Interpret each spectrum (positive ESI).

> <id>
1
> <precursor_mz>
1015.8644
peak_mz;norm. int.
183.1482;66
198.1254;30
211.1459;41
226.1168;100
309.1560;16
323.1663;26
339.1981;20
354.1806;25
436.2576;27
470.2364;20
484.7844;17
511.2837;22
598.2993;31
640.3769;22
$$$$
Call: No confident formula. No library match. Retention time: 5.1 min.

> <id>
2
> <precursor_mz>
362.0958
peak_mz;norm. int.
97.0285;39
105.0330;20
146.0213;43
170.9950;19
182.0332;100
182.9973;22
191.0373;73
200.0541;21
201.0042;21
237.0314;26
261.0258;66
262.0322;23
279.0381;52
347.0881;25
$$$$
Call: Mass differences fit C6H12O6 to 182.0332. Small ions: 97.0285 C5H5O2+. No confident formula. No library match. Retention time: 0.9 min.

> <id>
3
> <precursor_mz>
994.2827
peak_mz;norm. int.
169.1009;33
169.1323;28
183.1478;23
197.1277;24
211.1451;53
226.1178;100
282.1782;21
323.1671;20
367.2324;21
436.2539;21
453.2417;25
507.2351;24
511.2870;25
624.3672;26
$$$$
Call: Small ions: 169.1009 C13H13+. No confident formula. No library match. Retention time: 5.4 min.

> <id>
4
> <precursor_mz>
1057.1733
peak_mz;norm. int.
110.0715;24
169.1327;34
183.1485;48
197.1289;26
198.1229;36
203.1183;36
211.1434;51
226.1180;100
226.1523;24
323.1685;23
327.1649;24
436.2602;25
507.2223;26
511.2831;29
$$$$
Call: No confident formula. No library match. Retention time: 5.2 min.

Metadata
Species: Homo sapiens
Acquired on: maXis
Method: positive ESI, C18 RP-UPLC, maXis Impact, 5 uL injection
Clinical group: healthy
Extract: methanol-water (4:1)
Material: breast milk
Keywords: breast milk, GNPS, SEED CMI
Repository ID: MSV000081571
